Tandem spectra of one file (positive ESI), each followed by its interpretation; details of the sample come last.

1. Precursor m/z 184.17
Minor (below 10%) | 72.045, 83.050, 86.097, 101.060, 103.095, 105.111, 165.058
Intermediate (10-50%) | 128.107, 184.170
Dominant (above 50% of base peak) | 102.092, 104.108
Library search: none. No formula scored well. Small ions: 104.108 C5H14NO+, 102.092 C5H12NO+. Retention 5.4 min.

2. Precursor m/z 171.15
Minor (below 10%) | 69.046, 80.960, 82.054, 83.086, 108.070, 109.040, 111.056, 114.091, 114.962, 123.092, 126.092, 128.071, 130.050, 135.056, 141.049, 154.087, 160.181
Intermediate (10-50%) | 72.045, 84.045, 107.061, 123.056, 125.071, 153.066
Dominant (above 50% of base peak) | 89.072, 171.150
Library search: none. No formula scored well. Small ions: 89.072 C3H9N2O+, 84.045 C4H6NO+, 83.086 C6H11+, 72.045 C3H6NO+, 69.046 C3H5N2+. Retention 5.2 min.

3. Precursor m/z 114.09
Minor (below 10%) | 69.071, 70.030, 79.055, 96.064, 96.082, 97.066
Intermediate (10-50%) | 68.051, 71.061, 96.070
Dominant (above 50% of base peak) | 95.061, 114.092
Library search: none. No formula scored well. Small ions: 71.061 C3H7N2+, 68.051 C4H6N+. Retention 5.3 min.

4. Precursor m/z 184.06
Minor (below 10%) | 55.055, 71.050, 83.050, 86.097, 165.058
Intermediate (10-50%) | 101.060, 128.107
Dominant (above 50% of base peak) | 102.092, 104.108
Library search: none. No formula scored well. Small ions: 101.060 C5H9O2+, 83.050 C5H7O+. Retention 5.4 min.

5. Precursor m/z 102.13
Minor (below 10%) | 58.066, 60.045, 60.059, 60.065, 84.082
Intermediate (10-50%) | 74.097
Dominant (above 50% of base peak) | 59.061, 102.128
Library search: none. No formula scored well. Small ions: 74.097 C4H12N+, 58.066 C3H8N+. Retention 5.5 min.

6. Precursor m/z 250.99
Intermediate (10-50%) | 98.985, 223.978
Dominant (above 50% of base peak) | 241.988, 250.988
Reads as inorganic or metal-containing ion. Confidence 0.80. Retention 5.3 min.

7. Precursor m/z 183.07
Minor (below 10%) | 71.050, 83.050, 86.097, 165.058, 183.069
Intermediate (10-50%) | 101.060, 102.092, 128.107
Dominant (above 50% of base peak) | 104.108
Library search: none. No formula scored well. Retention 5.4 min.

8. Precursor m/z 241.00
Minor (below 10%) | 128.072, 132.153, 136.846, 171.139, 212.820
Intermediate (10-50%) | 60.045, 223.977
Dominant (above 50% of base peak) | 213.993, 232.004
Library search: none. No formula scored well. Retention 5.3 min.

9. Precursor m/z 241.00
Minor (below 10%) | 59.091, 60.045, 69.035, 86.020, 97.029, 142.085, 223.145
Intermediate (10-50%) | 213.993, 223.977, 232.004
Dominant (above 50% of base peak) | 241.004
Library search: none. No formula scored well. Small ions: 69.035 C4H5O+. Retention 5.5 min.

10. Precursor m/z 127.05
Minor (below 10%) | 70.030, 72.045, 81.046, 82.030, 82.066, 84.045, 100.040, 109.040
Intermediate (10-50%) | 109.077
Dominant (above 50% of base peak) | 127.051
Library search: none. No formula scored well. Small ions: 109.040 C5H5N2O+, 100.040 C4H6NO2+, 84.045 C4H6NO+, 82.030 C4H4NO+, 81.046 C4H5N2+, 72.045 C3H6NO+, 70.030 C3H4NO+. Retention 5.3 min.

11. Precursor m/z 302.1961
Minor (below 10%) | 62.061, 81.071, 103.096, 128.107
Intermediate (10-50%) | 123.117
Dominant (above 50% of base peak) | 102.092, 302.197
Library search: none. No formula scored well. Small ions: 123.117 C9H15+, 102.092 C5H12NO+, 62.061 C2H8NO+. Retention 5.3 min.

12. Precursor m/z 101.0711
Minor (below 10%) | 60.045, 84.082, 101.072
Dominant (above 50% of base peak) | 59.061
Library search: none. No formula scored well. Small ions: 60.045 C2H6NO+, 59.061 C2H7N2+. Retention 5.5 min.

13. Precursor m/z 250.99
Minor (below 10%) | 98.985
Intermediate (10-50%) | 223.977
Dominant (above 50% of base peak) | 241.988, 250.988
Reads as inorganic or metal-containing ion. Confidence 0.80. Retention 5.5 min.

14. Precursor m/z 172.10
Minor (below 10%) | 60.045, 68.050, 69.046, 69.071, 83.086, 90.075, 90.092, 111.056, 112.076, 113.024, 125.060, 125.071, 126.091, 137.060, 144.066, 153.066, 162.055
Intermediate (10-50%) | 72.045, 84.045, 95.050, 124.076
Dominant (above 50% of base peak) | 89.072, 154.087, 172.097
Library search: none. No formula scored well. Retention 5.5 min.

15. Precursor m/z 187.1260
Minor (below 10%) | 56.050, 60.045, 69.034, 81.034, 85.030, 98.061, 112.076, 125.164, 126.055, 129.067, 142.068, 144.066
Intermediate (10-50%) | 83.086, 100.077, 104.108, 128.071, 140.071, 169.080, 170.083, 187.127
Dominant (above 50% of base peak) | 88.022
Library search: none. No formula scored well. Small ions: 83.086 C6H11+. Retention 5.4 min.

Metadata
Source: Paenibacillus_sp
Mass spectrometer: Q Exactive
Preparation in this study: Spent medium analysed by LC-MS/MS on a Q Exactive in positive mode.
Sample metadata: method: Q Exactive, positive mode, LC-MS/MS; material: spent medium; treatment: bacterial isolate incubation in plant exudates; strain: URHA0014
Study: Avena isolates exudates uptake
Accession: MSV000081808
